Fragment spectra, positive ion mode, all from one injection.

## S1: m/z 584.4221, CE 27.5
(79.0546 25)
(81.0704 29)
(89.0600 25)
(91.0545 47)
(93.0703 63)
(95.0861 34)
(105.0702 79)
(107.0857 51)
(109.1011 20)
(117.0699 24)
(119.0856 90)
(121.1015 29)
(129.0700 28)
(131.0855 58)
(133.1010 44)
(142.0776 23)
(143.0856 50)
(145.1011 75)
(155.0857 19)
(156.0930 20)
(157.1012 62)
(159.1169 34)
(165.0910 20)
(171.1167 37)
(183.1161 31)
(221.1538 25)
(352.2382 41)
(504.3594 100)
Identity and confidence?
Low-mass fragments fit 171.1167 C13H15+, 159.1169 C12H15+, 157.1012 C12H13+, 155.0857 C12H11+, 145.1011 C11H13+, 143.0856 C11H11+, 133.1010 C10H13+, 131.0855 C10H11+, 129.0700 C10H9+, 121.1015 C9H13+, 119.0856 C9H11+, 117.0699 C9H9+, 109.1011 C8H13+, 107.0857 C8H11+, 105.0702 C8H9+, 95.0861 C7H11+, 93.0703 C7H9+, 91.0545 C7H7+, 89.0600 C4H9O2+, 81.0704 C6H9+, 79.0546 C6H7+.

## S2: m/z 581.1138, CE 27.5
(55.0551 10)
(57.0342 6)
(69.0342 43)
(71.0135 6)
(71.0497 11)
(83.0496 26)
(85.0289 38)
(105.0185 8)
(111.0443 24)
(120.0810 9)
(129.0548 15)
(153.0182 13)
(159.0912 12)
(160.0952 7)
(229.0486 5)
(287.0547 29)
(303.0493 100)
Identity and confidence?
Tentative composition C25H25O16+.
Annotated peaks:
  m/z 303.0493 C15H11O7+
  m/z 287.0547 C15H11O6+
  m/z 153.0182 C7H5O4+
  m/z 129.0548 C6H9O3+
  m/z 111.0443 C6H7O2+
  m/z 105.0185 C3H5O4+
  m/z 85.0289 C4H5O2+
  m/z 83.0496 C5H7O+
  m/z 71.0497 C4H7O+
  m/z 71.0135 C3H3O2+
  m/z 69.0342 C4H5O+
  m/z 57.0342 C3H5O+
  m/z 55.0551 C4H7+

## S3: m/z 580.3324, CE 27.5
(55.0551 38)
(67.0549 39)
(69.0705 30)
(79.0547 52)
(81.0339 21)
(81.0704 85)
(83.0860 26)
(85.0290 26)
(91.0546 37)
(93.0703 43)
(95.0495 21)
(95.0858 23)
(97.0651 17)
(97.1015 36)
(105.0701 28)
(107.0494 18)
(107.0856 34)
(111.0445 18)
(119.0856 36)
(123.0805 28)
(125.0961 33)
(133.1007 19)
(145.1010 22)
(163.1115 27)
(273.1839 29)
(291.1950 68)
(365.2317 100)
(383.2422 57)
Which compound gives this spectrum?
Ion C27H50NO12+, likely [M+NH4]+ of C27H46O12; structure open.
Annotated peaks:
  m/z 383.2422 C21H35O6+
  m/z 291.1950 C18H27O3+
  m/z 273.1839 C18H25O2+
  m/z 163.1115 C11H15O+
  m/z 145.1010 C11H13+
  m/z 133.1007 C10H13+
  m/z 125.0961 C8H13O+
  m/z 123.0805 C8H11O+
  m/z 119.0856 C9H11+
  m/z 111.0445 C6H7O2+
  m/z 107.0856 C8H11+
  m/z 107.0494 C7H7O+
  m/z 105.0701 C8H9+
  m/z 97.1015 C7H13+
  m/z 97.0651 C6H9O+
  m/z 95.0858 C7H11+
  m/z 95.0495 C6H7O+
  m/z 93.0703 C7H9+
  m/z 91.0546 C7H7+
  m/z 85.0290 C4H5O2+
  m/z 83.0860 C6H11+
  m/z 81.0704 C6H9+
  m/z 81.0339 C5H5O+
  m/z 79.0547 C6H7+
  m/z 69.0705 C5H9+
  m/z 67.0549 C5H7+
  m/z 55.0551 C4H7+

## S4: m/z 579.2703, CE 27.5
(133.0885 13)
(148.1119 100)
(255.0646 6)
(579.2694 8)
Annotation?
Low-mass fragments fit 148.1119 C10H14N+. Ranked ion formulas (unconfirmed): C32H39N2O8+, score 0.26.

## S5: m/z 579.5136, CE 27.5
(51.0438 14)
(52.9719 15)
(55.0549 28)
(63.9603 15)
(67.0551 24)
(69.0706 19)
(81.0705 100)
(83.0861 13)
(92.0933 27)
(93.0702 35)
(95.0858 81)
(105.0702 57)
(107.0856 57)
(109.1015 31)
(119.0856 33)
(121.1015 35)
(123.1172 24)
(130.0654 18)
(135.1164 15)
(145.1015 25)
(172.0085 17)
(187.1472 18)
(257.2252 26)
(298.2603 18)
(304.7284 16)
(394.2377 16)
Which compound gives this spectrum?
Low-mass fragments fit 145.1015 C11H13+, 135.1164 C10H15+, 130.0654 C9H8N+, 123.1172 C9H15+, 121.1015 C9H13+, 119.0856 C9H11+, 109.1015 C8H13+, 107.0856 C8H11+, 105.0702 C8H9+, 95.0858 C7H11+, 93.0702 C7H9+, 83.0861 C6H11+, 81.0705 C6H9+, 69.0706 C5H9+, 55.0549 C4H7+.

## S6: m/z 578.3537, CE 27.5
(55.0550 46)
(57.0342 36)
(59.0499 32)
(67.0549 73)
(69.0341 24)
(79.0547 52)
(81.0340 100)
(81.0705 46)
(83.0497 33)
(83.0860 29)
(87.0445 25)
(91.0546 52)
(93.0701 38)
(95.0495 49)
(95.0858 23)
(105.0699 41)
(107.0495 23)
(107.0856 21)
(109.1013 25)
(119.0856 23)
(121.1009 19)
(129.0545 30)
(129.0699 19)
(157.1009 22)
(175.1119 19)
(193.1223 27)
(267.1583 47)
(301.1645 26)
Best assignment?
Ranked ion formulas (unconfirmed): C28H52NO11+, score 0.74. If right, neutral C28H48O11, [M+NH4]+. If C28H52NO11+: fragments: 301.1645 C15H25O6+, 267.1583 C15H23O4+, 193.1223 C12H17O2+, 175.1119 C12H15O+, 157.1009 C12H13+, 129.0699 C10H9+, 129.0545 C6H9O3+, 121.1009 C9H13+, 119.0856 C9H11+, 109.1013 C8H13+, 107.0856 C8H11+, 107.0495 C7H7O+, 105.0699 C8H9+, 95.0858 C7H11+, 95.0495 C6H7O+, 93.0701 C7H9+, 91.0546 C7H7+, 87.0445 C4H7O2+, 83.0860 C6H11+, 83.0497 C5H7O+, 81.0705 C6H9+, 81.0340 C5H5O+, 79.0547 C6H7+, 69.0341 C4H5O+, 67.0549 C5H7+, 59.0499 C3H7O+, 57.0342 C3H5O+, 55.0550 C4H7+.

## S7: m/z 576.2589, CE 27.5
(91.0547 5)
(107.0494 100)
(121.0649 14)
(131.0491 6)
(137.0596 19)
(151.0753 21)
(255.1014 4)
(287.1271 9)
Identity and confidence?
Tentative composition C33H38NO8+.
Annotated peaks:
  m/z 287.1271 C17H19O4+
  m/z 255.1014 C16H15O3+
  m/z 151.0753 C9H11O2+
  m/z 137.0596 C8H9O2+
  m/z 131.0491 C9H7O+
  m/z 121.0649 C8H9O+
  m/z 107.0494 C7H7O+
  m/z 91.0547 C7H7+

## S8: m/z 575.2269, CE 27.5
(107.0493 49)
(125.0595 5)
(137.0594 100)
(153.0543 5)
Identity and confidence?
Ranked ion formulas (unconfirmed): C33H35O9+, score 0.67. If right, neutral C33H34O9, [M+H]+. If C33H35O9+: fragment formulas: 153.0543 C8H9O3+, 137.0594 C8H9O2+, 125.0595 C7H9O2+, 107.0493 C7H7O+.

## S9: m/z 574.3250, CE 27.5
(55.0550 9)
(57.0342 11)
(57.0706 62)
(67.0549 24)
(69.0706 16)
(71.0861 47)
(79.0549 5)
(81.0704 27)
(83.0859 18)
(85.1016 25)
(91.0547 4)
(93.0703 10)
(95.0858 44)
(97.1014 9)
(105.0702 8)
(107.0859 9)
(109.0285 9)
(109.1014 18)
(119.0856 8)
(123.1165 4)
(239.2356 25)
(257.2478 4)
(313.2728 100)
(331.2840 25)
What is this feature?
Tentatively the lipid SQMG 16:0 (C25H48O11S, [M+NH4]+).
Annotated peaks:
  m/z 331.2840 C19H39O4+
  m/z 313.2728 C19H37O3+
  m/z 257.2478 C16H33O2+
  m/z 123.1165 C9H15+
  m/z 119.0856 C9H11+
  m/z 109.1014 C8H13+
  m/z 109.0285 C6H5O2+
  m/z 107.0859 C8H11+
  m/z 105.0702 C8H9+
  m/z 97.1014 C7H13+
  m/z 95.0858 C7H11+
  m/z 93.0703 C7H9+
  m/z 91.0547 C7H7+
  m/z 85.1016 C6H13+
  m/z 83.0859 C6H11+
  m/z 81.0704 C6H9+
  m/z 79.0549 C6H7+
  m/z 71.0861 C5H11+
  m/z 69.0706 C5H9+
  m/z 67.0549 C5H7+
  m/z 57.0706 C4H9+
  m/z 57.0342 C3H5O+
  m/z 55.0550 C4H7+

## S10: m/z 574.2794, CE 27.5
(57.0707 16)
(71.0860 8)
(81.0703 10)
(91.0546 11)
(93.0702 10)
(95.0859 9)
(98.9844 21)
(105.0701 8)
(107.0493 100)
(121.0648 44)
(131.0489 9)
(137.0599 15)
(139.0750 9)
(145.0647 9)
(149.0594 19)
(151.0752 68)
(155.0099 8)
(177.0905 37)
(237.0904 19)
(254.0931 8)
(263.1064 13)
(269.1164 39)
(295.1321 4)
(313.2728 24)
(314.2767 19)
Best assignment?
Low-mass fragments fit 121.0648 C8H9O+, 107.0493 C7H7O+, 105.0701 C8H9+, 95.0859 C7H11+, 93.0702 C7H9+, 91.0546 C7H7+, 81.0703 C6H9+, 71.0860 C5H11+. Ranked ion formulas (unconfirmed): C34H40NO7+, score 0.43.

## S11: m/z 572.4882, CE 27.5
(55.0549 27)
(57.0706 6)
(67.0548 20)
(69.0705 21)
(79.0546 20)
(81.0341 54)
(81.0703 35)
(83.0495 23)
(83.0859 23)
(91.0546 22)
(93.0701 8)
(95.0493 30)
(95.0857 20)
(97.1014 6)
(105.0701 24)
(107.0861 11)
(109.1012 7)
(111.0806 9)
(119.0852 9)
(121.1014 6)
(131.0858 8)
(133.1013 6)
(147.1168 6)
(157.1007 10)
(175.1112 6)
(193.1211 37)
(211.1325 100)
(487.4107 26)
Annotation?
Low-mass fragments fit 157.1007 C12H13+, 147.1168 C11H15+, 133.1013 C10H13+, 131.0858 C10H11+, 121.1014 C9H13+, 119.0852 C9H11+, 111.0806 C7H11O+, 109.1012 C8H13+, 107.0861 C8H11+, 105.0701 C8H9+, 97.1014 C7H13+, 95.0857 C7H11+, 95.0493 C6H7O+, 93.0701 C7H9+, 91.0546 C7H7+, 83.0859 C6H11+, 83.0495 C5H7O+, 81.0703 C6H9+, 81.0341 C5H5O+, 79.0546 C6H7+, 69.0705 C5H9+, 67.0548 C5H7+, 57.0706 C4H9+, 55.0549 C4H7+.

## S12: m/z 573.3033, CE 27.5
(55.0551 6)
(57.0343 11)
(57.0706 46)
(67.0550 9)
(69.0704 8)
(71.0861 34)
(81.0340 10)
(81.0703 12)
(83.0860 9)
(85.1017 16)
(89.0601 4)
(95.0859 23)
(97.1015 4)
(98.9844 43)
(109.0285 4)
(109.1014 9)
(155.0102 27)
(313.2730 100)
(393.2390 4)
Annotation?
Probably LPI 16:0, C25H49O12P, as [M+H]+.
Annotated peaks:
  m/z 393.2390 C19H38O6P+
  m/z 313.2730 C19H37O3+
  m/z 155.0102 C3H8O5P+
  m/z 109.1014 C8H13+
  m/z 109.0285 C6H5O2+
  m/z 98.9844 H4O4P+
  m/z 97.1015 C7H13+
  m/z 95.0859 C7H11+
  m/z 89.0601 C4H9O2+
  m/z 85.1017 C6H13+
  m/z 83.0860 C6H11+
  m/z 81.0703 C6H9+
  m/z 81.0340 C5H5O+
  m/z 71.0861 C5H11+
  m/z 69.0704 C5H9+
  m/z 67.0550 C5H7+
  m/z 57.0706 C4H9+
  m/z 57.0343 C3H5O+
  m/z 55.0551 C4H7+

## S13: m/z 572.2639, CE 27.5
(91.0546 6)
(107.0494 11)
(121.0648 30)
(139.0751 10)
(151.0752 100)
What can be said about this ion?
Tentative composition C35H34N5O3+.
Annotated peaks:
  m/z 151.0752 C9H11O2+
  m/z 139.0751 C8H11O2+
  m/z 121.0648 C8H9O+
  m/z 107.0494 C7H7O+
  m/z 91.0546 C7H7+
Chance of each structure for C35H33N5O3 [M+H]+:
  COc1ccc(Cn2c(CCc3ccccc3)nnc2C(NC(=O)c2ccccc2)c2c[nH]c3ccccc23)c(OC)c1, p=34%
  COc1ccc(Cn2c(Cc3ccccc3)nnc2C(Cc2c[nH]c3ccccc23)NC(=O)c2ccccc2)c(OC)c1, p=5%
  other, p=61%

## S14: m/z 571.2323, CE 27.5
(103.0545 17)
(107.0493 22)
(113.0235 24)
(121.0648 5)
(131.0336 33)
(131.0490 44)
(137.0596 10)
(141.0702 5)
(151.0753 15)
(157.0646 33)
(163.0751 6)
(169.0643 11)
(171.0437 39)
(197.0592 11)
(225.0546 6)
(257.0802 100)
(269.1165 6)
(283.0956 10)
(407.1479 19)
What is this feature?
Ranked ion formulas (unconfirmed): C34H35O8+, score 0.62. If right, neutral C34H34O8, [M+H]+. If C34H35O8+: fragment formulas: 407.1479 C24H23O6+, 283.0956 C17H15O4+, 269.1165 C17H17O3+, 257.0802 C15H13O4+, 225.0546 C14H9O3+, 197.0592 C13H9O2+, 171.0437 C11H7O2+, 169.0643 C12H9O+, 163.0751 C10H11O2+, 157.0646 C11H9O+, 151.0753 C9H11O2+, 141.0702 C11H9+, 137.0596 C8H9O2+, 131.0490 C9H7O+, 131.0336 C5H7O4+, 121.0648 C8H9O+, 113.0235 C5H5O3+, 107.0493 C7H7O+, 103.0545 C8H7+.

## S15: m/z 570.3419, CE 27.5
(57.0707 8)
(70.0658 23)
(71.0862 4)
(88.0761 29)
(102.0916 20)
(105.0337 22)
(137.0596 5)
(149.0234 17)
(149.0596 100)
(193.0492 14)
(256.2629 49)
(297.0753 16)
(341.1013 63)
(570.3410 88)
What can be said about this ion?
Ranked ion formulas (unconfirmed): C33H48NO7+, score 0.82. If C33H48NO7+: fragments: 341.1013 C19H17O6+, 297.0753 C17H13O5+, 256.2629 C16H34NO+, 193.0492 C10H9O4+, 149.0596 C9H9O2+, 149.0234 C8H5O3+, 137.0596 C8H9O2+, 105.0337 C7H5O+, 102.0916 C5H12NO+, 88.0761 C4H10NO+, 71.0862 C5H11+, 70.0658 C4H8N+, 57.0707 C4H9+.

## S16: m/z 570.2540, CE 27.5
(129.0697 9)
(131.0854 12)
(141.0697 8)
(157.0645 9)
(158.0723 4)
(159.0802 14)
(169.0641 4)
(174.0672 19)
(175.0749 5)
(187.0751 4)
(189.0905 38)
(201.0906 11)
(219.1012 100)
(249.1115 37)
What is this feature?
Tentatively 5'-Methoxyisolariciresinol 3alpha-O-beta-glucopyranoside, COc1cc2c(cc1O)C(c1cc(OC)c(O)c(OC)c1)C(COC1OC(CO)C(O)C(O)C1O)C(CO)C2 or a related isomer (C27H36O12, [M+NH4]+).
Annotated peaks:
  m/z 249.1115 C14H17O4+
  m/z 219.1012 C13H15O3+
  m/z 201.0906 C13H13O2+
  m/z 189.0905 C12H13O2+
  m/z 187.0751 C12H11O2+
  m/z 175.0749 C11H11O2+
  m/z 174.0672 C11H10O2+•
  m/z 169.0641 C12H9O+
  m/z 159.0802 C11H11O+
  m/z 157.0645 C11H9O+
  m/z 141.0697 C11H9+
  m/z 131.0854 C10H11+
  m/z 129.0697 C10H9+

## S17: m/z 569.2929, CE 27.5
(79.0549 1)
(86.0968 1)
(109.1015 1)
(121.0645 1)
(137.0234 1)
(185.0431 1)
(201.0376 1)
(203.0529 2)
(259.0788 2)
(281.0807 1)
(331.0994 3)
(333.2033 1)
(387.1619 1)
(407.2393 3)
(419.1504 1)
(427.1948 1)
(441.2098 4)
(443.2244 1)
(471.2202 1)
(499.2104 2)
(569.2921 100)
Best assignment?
Neutral losses: C6H10O5 to 407.2393. Low-mass fragments fit 109.1015 C8H13+, 86.0968 C5H12N+, 79.0549 C6H7+.

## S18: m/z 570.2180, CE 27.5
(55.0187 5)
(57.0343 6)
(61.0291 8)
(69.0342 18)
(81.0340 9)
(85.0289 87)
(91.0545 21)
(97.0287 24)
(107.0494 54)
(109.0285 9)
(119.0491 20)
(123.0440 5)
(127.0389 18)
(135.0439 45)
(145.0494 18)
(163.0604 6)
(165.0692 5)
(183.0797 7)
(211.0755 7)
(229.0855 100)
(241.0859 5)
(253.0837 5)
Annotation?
Tentatively OCC1OC(OC2C(CO)OC(Oc3cc(O)cc(C=Cc4ccc(O)cc4)c3)C(O)C2O)C(O)C(O)C1O or a related isomer (C26H32O13, [M+NH4]+). Class: Stilbenes.
Annotated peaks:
  m/z 241.0859 C15H13O3+
  m/z 229.0855 C14H13O3+
  m/z 211.0755 C14H11O2+
  m/z 183.0797 C13H11O+
  m/z 165.0692 C13H9+
  m/z 163.0604 C6H11O5+
  m/z 145.0494 C6H9O4+
  m/z 135.0439 C8H7O2+
  m/z 127.0389 C6H7O3+
  m/z 123.0440 C7H7O2+
  m/z 119.0491 C8H7O+
  m/z 109.0285 C6H5O2+
  m/z 107.0494 C7H7O+
  m/z 97.0287 C5H5O2+
  m/z 91.0545 C7H7+
  m/z 85.0289 C4H5O2+
  m/z 81.0340 C5H5O+
  m/z 69.0342 C4H5O+
  m/z 61.0291 C2H5O2+
  m/z 57.0343 C3H5O+
  m/z 55.0187 C3H3O+

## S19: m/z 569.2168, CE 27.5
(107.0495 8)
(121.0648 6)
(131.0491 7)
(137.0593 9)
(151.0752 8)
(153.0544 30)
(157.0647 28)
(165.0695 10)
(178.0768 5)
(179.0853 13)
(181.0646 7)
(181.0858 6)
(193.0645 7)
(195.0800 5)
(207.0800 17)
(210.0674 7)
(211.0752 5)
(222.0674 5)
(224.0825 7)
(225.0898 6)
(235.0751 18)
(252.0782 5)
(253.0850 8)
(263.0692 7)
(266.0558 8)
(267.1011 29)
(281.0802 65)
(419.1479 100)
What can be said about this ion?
Ion C34H33O8+, likely [M+H]+ of C34H32O8; structure open.
Annotated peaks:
  m/z 419.1479 C25H23O6+
  m/z 281.0802 C17H13O4+
  m/z 267.1011 C17H15O3+
  m/z 253.0850 C16H13O3+
  m/z 235.0751 C16H11O2+
  m/z 211.0752 C14H11O2+
  m/z 207.0800 C15H11O+
  m/z 195.0800 C14H11O+
  m/z 193.0645 C14H9O+
  m/z 181.0858 C10H13O3+
  m/z 181.0646 C13H9O+
  m/z 179.0853 C14H11+
  m/z 165.0695 C13H9+
  m/z 157.0647 C11H9O+
  m/z 153.0544 C8H9O3+
  m/z 151.0752 C9H11O2+
  m/z 137.0593 C8H9O2+
  m/z 131.0491 C9H7O+
  m/z 121.0648 C8H9O+
  m/z 107.0495 C7H7O+

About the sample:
Source given for the study: Cercis glabra
Instrument: Q Exactive
Data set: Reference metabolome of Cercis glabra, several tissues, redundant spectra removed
